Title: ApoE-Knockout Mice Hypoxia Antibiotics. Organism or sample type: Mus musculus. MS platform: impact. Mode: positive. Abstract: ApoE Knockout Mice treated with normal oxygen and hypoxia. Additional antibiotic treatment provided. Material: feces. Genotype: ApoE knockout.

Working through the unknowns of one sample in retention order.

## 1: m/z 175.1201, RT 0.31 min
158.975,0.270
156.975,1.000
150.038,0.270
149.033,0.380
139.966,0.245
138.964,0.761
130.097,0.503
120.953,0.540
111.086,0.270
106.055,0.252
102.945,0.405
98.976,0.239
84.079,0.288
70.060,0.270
Low-mass fragments fit 130.097 C5H12N3O+.

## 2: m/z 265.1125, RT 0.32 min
195.019,0.043
189.009,0.040
153.006,0.042
146.046,0.068
145.051,0.100
144.049,0.485 "C6H10NOS+"
137.028,0.046
134.996,0.054
126.038,0.070 "C6H8NS+"
123.075,0.094
122.072,1.000 "C6H8N3+"
113.030,0.105
98.974,0.089
81.046,0.070 "C4H5N2+"
Ion formula probably C12H17N4OS+. Confidence 0.84.

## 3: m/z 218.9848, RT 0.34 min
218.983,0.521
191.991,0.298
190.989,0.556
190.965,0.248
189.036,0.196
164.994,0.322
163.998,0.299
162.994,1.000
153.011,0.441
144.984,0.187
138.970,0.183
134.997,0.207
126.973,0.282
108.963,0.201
Unknown.

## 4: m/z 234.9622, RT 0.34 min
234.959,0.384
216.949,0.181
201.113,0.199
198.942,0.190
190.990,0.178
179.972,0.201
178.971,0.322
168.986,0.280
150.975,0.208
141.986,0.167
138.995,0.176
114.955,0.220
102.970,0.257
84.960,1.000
Reads as inorganic or metal-containing ion. Confidence 0.65.

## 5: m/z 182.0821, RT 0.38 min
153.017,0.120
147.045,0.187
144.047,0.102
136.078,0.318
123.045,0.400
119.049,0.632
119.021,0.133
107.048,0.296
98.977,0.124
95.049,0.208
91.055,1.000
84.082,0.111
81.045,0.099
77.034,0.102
Neutral losses: H2O + NH3 to 147.045, CH2O2 to 136.078. Low-mass fragments fit 123.045 C7H7O2+, 95.049 C6H7O+, 91.055 C7H7+. Often a marker: 91.055 (benzyl or tropylium); isomers are possible.

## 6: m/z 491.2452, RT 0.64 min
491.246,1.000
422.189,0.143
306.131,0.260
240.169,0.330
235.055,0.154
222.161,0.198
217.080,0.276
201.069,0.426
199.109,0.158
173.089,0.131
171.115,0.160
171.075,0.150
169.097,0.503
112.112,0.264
Low-mass fragments fit 112.112 C7H14N+.

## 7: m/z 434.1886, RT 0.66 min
434.188,1.000 "precursor"
416.177,0.151
392.179,0.281 "C15H30N5O3S2+"
374.168,0.136 "C15H28N5O2S2+"
323.157,0.237 "C12H27N4O2S2+"
306.130,0.164 "C12H24N3O2S2+"
272.143,0.143 "C12H22N3O2S+"
267.181,0.171 "C13H23N4O2+"
257.196,0.151
240.172,0.119 "C12H22N3O2+"
201.070,0.557
169.098,0.667 "C8H13N2O2+"
159.059,0.145 "C6H11N2OS+"
127.085,0.217
C17H32N5O4S2+; most likely C17H31N5O4S2 as [M+H]+. No structure assigned. A better scan would help confirm this. Confidence 0.79.

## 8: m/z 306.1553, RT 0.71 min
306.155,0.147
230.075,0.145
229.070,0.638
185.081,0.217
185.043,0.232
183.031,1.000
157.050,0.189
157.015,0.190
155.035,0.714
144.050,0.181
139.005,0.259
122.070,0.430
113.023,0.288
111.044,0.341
Ion formula probably C13H24NO7+.

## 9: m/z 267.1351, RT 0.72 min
206.061,0.084
185.069,0.067
165.070,0.068
144.053,0.092
138.095,0.067
136.077,0.094 "C8H10NO+"
122.073,0.174 "C8H10O+•"
120.081,1.000 "C8H10N+"
120.045,0.128 "C7H6NO+"
110.076,0.070
104.060,0.108
103.056,0.309
95.040,0.063
84.083,0.065
C13H19N2O4+; most likely C13H18N2O4 as [M+H]+. No structure assigned. A better scan would help confirm this. Confidence 0.80.

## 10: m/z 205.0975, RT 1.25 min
188.070,0.159
170.057,0.168
146.062,0.471
144.080,0.272 "C10H10N+"
143.074,0.350 "C10H9N+•"
142.066,0.190 "C10H8N+"
132.081,0.315 "C9H10N+"
130.065,0.212 "C9H8N+"
119.068,0.172
118.066,1.000 "C8H8N+"
117.058,0.234 "C8H7N+•"
115.055,0.129 "C9H7+"
110.072,0.143
91.056,0.299
Tentatively Tryptophan, NC(Cc1c[nH]c2ccccc12)C(=O)O (C11H12N2O2, [M+H]+). Likely class: Indoles and derivatives. Confidence 0.69.
Chance of each structure for C11H12N2O2 [M+H]+: Tryptophan, NC(Cc1c[nH]c2ccccc12)C(=O)O (0.69); something else (0.31)

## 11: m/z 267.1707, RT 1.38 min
200.939,0.092
191.095,0.089
188.071,0.117
179.038,0.086
175.117,0.089
156.005,0.115
151.043,0.092
147.968,0.086
138.062,0.117
137.060,1.000 "C8H9O2+"
129.102,0.097 "C6H13N2O+"
120.081,0.270 "C8H10N+"
84.084,0.084
83.061,0.120 "C4H7N2+"
C14H23N2O3+; most likely C14H22N2O3 as [M+H]+. No structure assigned. Confidence 0.75.

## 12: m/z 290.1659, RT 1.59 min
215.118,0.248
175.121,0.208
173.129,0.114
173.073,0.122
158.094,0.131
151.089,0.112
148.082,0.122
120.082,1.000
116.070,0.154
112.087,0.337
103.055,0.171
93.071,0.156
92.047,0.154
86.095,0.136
Low-mass fragments fit 120.082 C8H10N+, 112.087 C5H10N3+, 103.055 C8H7+. Often a marker: 120.082 (phenylalanine immonium); isomers are possible.

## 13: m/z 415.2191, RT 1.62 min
285.129,0.113
284.122,0.233
256.129,0.184 "C11H18N3O4+"
243.135,0.134 "C11H19N2O4+"
197.129,0.364 "C10H17N2O2+"
187.072,0.301 "C7H11N2O4+"
159.076,0.139
156.086,0.126
155.115,0.113
155.083,1.000 "C7H11N2O2+"
141.066,0.169 "C6H9N2O2+"
136.079,0.113
127.089,0.382
84.044,0.128 "C4H6NO+"
Ion formula probably C18H31N4O7+. A better scan would help confirm this. Confidence 0.71.

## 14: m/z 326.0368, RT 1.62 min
326.038,0.300 "precursor"
308.024,0.231
295.020,0.333 "C10H9N5O2S2+•"
279.995,0.943 "C9H6N5O2S2+"
265.009,0.298
264.002,0.486 "C9H6N5OS2+"
261.031,0.420 "C10H7N5O2S+•"
260.024,0.400 "C10H6N5O2S+"
252.000,0.165 "C8H6N5OS2+"
246.045,0.680 "C10H8N5OS+"
234.042,0.300
233.035,1.000
232.025,0.343
120.080,0.329
Composition C11H12N5O3S2+; not identified further. Likely class: Pteridines and derivatives. Confidence 0.94.

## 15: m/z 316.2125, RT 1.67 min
316.211,0.223 "precursor"
217.126,0.201
216.123,1.000 "C10H18NO4+"
192.086,0.168
187.107,0.163
176.091,0.170
174.079,0.361
160.074,0.159
159.066,0.692 "C7H11O4+"
136.076,0.217 "C8H10NO+"
115.039,0.496 "C5H7O3+"
110.073,0.163
99.042,0.207
84.079,0.174
Ion formula probably C16H30NO5+. Confidence 0.61.
Chance of each structure for C16H29NO5 [M+H]+: COC(=O)CCC(=O)OCCN1C(C)(C)CC(O)CC1(C)C (0.41); something else (0.59)
